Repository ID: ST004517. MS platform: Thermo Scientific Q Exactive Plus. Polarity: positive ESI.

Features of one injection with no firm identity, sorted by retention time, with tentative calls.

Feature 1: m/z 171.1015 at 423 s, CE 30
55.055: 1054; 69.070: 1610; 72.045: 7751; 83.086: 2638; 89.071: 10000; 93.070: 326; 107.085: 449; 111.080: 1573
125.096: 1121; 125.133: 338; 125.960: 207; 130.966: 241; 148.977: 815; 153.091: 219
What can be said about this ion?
Ion formula C9H15O3+; adduct and structure open. This ion alone may not settle the call. The spectrum may be mixed.

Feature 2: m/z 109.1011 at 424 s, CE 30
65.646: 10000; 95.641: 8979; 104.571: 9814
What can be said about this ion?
Ion formula probably C8H13+. Possibly formed in the source. Some main peaks are unassigned, so the spectrum may be mixed. The spectrum may be mixed.

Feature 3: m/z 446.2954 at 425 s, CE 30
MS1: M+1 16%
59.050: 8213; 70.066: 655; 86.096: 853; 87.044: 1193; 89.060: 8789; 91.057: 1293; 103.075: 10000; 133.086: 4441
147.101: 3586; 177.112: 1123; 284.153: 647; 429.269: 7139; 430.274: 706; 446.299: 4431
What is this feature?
Neutral losses: NH3 to 429.269. Assigned ions: 103.075 C5H11O2+, 89.060 C4H9O2+. Likely nonaethylene glycol monomethyl ether, COCCOCCOCCOCCOCCOCCOCCOCCOCCO (C19H40O10, [M+NH4]+). Likely class: Organooxygen compounds. Estimated probability 0.73.
Possible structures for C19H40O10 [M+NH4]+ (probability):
nonaethylene glycol monomethyl ether, COCCOCCOCCOCCOCCOCCOCCOCCOCCO 73%
none of these 27%

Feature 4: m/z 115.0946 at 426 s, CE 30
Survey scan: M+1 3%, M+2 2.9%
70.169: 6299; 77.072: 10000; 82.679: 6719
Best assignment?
Ion formula probably C6H12NO+. What was isolated is the M+1 isotope of that ion.

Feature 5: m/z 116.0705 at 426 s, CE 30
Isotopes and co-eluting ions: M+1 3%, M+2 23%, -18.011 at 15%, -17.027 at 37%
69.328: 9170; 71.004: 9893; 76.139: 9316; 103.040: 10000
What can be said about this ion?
Ion formula probably C5H10NO2+. This scan alone may not settle the call. Some main peaks are unassigned, so the spectrum may be mixed.

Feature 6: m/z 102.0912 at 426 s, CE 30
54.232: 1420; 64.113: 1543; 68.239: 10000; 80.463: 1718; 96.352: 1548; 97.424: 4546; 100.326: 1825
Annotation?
Ion formula probably C5H12NO+. This ion alone may not settle the call. Some main peaks are unassigned, so the spectrum may be mixed. The spectrum may be mixed.

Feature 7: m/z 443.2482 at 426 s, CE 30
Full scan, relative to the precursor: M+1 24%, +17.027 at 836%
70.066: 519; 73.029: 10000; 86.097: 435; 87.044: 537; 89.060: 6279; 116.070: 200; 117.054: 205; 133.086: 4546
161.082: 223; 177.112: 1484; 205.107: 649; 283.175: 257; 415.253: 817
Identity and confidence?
Likely formula C19H38O11 ([M+H]+, ion C19H39O11+). Estimated probability 0.76.
Possible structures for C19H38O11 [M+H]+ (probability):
O=COCCOCCOCCOCCOCCOCCOCCOCCOCCO (in silico) 17%
O=C(O)CCOCCOCCOCCOCCOCCOCCOCCOCCO 5%
none of these 78%

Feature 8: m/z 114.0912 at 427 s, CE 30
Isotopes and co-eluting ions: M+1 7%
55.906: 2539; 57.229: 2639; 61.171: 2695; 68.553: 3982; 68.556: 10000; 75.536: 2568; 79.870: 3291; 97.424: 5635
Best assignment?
Ion formula probably C6H12NO+. This scan alone may not settle the call. Some main peaks are unassigned, so the spectrum may be mixed.

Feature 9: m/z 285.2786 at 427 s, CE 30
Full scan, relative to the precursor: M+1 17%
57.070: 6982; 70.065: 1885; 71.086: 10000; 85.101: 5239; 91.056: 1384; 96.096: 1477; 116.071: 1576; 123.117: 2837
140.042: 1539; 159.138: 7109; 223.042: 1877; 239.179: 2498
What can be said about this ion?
Low-mass fragments fit 159.138 C9H19O2+, 85.101 C6H13+, 71.086 C5H11+. Formula: undetermined. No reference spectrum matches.

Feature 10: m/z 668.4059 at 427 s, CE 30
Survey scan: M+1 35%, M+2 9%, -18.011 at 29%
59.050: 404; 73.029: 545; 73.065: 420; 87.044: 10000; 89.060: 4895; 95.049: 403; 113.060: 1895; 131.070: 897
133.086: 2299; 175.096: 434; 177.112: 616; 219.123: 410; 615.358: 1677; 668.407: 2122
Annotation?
Low-mass fragments fit 113.060 C6H9O2+, 89.060 C4H9O2+, 87.044 C4H7O2+. Often a marker: 89.060 (polyethylene glycol unit); isomers are possible. Formula: undetermined. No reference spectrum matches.

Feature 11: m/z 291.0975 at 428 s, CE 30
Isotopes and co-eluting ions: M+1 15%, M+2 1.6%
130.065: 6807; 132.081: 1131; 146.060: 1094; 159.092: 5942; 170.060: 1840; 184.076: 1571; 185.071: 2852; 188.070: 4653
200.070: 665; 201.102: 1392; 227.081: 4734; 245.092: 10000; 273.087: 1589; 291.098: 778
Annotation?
Neutral losses: H2O to 273.087, CH2O2 to 245.092, CH2O2 + H2O to 227.081. Main product ions: 245.092 C13H13N2O3+, 227.081 C13H11N2O2+, 159.092 C10H11N2+, 130.065 C9H8N+. [M+H]+ of C14H14N2O5; best candidate, uncertain: Malonyltryptophan, O=C(O)CC(=O)NC(Cc1c[nH]c2ccccc12)C(=O)O. Estimated probability 0.68.
Possible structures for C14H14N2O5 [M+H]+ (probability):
Malonyltryptophan, O=C(O)CC(=O)NC(Cc1c[nH]c2ccccc12)C(=O)O 68%
none of these 32%

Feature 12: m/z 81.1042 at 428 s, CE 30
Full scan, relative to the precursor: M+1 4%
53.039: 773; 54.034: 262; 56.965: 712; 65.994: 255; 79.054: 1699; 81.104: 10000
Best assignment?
Formula: undetermined. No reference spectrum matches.

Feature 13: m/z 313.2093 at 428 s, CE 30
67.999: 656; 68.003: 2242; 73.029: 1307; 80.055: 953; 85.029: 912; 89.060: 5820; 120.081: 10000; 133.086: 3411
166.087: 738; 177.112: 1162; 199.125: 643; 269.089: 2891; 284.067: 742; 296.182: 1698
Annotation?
Low-mass fragments fit 89.060 C4H9O2+, 85.029 C4H5O2+, 73.029 C3H5O2+. Often a marker: 89.060 (polyethylene glycol unit); isomers are possible. Candidate ion formulas, none certain: C14H30N2NaO4+ (55% of fragment height). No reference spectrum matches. The spectrum may be mixed.

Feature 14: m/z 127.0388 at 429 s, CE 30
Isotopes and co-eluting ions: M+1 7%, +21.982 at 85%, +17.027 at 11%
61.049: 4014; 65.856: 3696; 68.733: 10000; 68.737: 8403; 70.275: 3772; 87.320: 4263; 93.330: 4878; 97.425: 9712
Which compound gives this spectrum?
Ion formula C6H7O3+; adduct and structure open. This ion alone may not settle the call. Some main peaks are unassigned, so the spectrum may be mixed.

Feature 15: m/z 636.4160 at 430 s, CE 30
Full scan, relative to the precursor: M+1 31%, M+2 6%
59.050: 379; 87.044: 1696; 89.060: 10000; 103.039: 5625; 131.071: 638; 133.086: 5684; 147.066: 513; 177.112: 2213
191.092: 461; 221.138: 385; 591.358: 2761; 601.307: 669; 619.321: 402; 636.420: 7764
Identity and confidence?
Neutral losses: C2H7N to 591.358. Likely formula C28H58O14 ([M+NH4]+, ion C28H62NO14+). Likely class: Organooxygen compounds. Estimated probability 0.89.
Possible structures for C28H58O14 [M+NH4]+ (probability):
CCOCCOCCOCCOCCOCCOCCOCCOCCOCCOCCOCCOCCOCCO 19%
OCCOCCOCCOCCOCCOCCOCCCCOCCOCCOCCOCCOCCOCCO (in silico) 13%
none of these 68%

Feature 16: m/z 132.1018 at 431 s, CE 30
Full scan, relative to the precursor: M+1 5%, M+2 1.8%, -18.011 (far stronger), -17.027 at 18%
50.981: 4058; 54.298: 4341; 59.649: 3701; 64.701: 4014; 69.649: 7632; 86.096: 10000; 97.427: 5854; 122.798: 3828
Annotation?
Neutral losses: CH2O2 to 86.096. Ion formula C6H14NO2+; adduct and structure open. This scan alone may not settle the call. Some main peaks are unassigned, so the spectrum may be mixed.

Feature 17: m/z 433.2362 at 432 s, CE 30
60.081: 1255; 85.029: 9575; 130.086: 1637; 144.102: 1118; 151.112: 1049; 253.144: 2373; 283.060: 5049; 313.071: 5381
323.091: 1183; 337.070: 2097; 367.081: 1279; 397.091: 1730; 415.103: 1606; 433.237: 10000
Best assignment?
Ion formula C20H37N2O6S+; adduct and structure open. This scan alone may not settle the call. The spectrum may be mixed.

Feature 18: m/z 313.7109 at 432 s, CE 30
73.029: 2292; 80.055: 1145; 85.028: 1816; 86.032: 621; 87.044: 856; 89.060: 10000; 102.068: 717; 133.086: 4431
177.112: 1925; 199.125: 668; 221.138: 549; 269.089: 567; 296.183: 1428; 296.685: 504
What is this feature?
Low-mass fragments fit 89.060 C4H9O2+, 85.028 C4H5O2+, 73.029 C3H5O2+. Often a marker: 89.060 (polyethylene glycol unit); isomers are possible. Formula: undetermined. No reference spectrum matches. The spectrum may be mixed.

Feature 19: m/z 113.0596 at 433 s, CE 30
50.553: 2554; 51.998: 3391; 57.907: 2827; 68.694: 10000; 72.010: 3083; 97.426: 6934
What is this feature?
Ion formula probably C6H9O2+. Some main peaks are unassigned, so the spectrum may be mixed. The spectrum may be mixed.

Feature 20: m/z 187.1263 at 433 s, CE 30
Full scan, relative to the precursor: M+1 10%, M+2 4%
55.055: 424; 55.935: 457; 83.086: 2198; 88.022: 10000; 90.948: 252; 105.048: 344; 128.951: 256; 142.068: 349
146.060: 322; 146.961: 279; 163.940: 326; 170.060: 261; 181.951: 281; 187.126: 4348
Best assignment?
Tentatively 3-cyclohexyl-1,1-dimethylthiourea, CN(C)C(=S)NC1CCCCC1 or a related isomer (C9H18N2S, [M+H]+). Estimated probability 0.52.
Possible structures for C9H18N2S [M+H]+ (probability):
3-cyclohexyl-1,1-dimethylthiourea, CN(C)C(=S)NC1CCCCC1 47%
none of these 53%

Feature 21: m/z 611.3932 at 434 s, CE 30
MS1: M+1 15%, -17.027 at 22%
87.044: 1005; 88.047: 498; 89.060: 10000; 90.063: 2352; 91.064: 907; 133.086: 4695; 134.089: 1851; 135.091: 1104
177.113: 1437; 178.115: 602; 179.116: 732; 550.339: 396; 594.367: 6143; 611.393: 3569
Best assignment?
Neutral losses: NH3 to 594.367. Low-mass fragments fit 89.060 C4H9O2+, 87.044 C4H7O2+. Often a marker: 89.060 (polyethylene glycol unit); isomers are possible. Formula: undetermined. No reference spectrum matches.

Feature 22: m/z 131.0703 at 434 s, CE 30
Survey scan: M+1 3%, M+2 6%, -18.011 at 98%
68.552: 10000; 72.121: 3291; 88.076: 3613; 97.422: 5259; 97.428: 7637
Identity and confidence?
Ion formula probably C6H11O3+. This scan alone may not settle the call. Some main peaks are unassigned, so the spectrum may be mixed.

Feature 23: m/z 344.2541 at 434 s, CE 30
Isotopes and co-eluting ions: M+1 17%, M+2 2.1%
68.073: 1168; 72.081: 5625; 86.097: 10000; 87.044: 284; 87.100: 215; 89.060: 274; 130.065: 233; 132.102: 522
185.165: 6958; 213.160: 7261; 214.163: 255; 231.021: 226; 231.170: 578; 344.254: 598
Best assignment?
Assigned ions: 213.160 C11H21N2O2+, 185.165 C10H21N2O+, 86.097 C5H12N+. Tentatively Val-Leu-Ile, CCC(C)C(NC(=O)C(CC(C)C)NC(=O)C(N)C(C)C)C(=O)O or a related isomer (C17H33N3O4, [M+H]+). Likely class: Polypeptides. Estimated probability 0.52.
Possible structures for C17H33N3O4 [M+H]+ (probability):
Val-Ile-Ile, CCC(C)C(NC(=O)C(NC(=O)C(N)C(C)C)C(C)CC)C(=O)O 6%
Val-Ile-Leu, CCC(C)C(NC(=O)C(N)C(C)C)C(=O)NC(CC(C)C)C(=O)O 4%
Val-Leu-Ile, CCC(C)C(NC(=O)C(CC(C)C)NC(=O)C(N)C(C)C)C(=O)O 3%
none of these 87%

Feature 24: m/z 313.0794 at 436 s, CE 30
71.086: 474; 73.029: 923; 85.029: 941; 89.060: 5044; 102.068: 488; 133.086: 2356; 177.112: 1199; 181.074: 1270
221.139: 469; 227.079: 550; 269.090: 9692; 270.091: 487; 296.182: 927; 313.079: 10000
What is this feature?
Neutral losses: CO2 to 269.090. Main product ions: 269.090 C13H14N2NaO3+, 181.074 C10H10N2Na+, 89.060 C4H9O2+, 85.029 C4H5O2+. Ion formula probably C14H14N2NaO5+. Estimated probability 0.59. The spectrum may be mixed.

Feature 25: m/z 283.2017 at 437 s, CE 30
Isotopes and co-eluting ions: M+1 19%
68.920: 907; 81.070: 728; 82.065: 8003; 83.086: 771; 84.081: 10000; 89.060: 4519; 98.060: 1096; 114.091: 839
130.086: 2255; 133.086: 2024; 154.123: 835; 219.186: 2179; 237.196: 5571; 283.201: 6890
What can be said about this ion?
Neutral losses: CH2O2 to 237.196, CH2O2 + H2O to 219.186. Ion formula C15H27N2O3+; adduct and structure open. Likely class: Carboxylic acids and derivatives. This scan alone may not settle the call. Estimated probability 0.94.

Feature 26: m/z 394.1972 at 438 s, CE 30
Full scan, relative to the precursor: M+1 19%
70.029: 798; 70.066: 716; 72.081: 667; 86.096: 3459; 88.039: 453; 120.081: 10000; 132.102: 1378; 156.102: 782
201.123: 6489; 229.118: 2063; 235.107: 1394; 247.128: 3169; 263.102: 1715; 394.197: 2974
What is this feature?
Fragment formulas: 201.123 C9H17N2O3+, 120.081 C8H10N+. Likely formula C19H27N3O6 ([M+H]+, ion C19H28N3O6+). Likely class: Polypeptides. Estimated probability 0.97.
Possible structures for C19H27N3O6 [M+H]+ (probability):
Phe-Asp-Ile, CCC(C)C(NC(=O)C(CC(=O)O)NC(=O)C(N)Cc1ccccc1)C(=O)O 19%
Phe-Asp-Leu, CC(C)CC(NC(=O)C(CC(=O)O)NC(=O)C(N)Cc1ccccc1)C(=O)O 13%
none of these 68%

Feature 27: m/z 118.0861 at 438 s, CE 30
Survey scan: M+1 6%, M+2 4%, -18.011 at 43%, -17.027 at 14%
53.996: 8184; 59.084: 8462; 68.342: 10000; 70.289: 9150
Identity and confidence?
Ion formula probably C5H12NO2+. This scan alone may not settle the call. Some main peaks are unassigned, so the spectrum may be mixed.

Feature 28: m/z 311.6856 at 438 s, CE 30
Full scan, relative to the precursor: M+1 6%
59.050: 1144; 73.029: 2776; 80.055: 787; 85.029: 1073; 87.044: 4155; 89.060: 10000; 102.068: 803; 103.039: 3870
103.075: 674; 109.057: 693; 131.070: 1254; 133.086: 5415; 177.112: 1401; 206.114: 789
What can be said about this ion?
Low-mass fragments fit 103.039 C4H7O3+, 89.060 C4H9O2+, 87.044 C4H7O2+. Often a marker: 89.060 (polyethylene glycol unit); isomers are possible. Formula: undetermined. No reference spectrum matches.

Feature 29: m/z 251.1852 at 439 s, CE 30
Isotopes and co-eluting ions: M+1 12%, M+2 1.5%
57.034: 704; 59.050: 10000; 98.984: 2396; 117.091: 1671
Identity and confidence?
Main product ions: 117.091 C6H13O2+, 59.050 C3H7O+, 57.034 C3H5O+. [M+H]+ of C12H26O5; best candidate, uncertain: Tetrapropylene glycol, CC(O)COC(C)COC(C)COC(C)CO. Estimated probability 0.53.
Possible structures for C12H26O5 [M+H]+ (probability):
Tetrapropylene glycol, CC(O)COC(C)COC(C)COC(C)CO 53%
CC(O)COCC(C)OC(C)COCC(C)O 7%
1-[2-[2-(2-hydroxypropoxy)propoxy]propoxy]propan-2-ol, CC(O)COCC(C)OCC(C)OCC(C)O 6%
3-[3-[3-(3-hydroxypropoxy)propoxy]propoxy]propan-1-ol, OCCCOCCCOCCCOCCCO 4%
none of these 30%
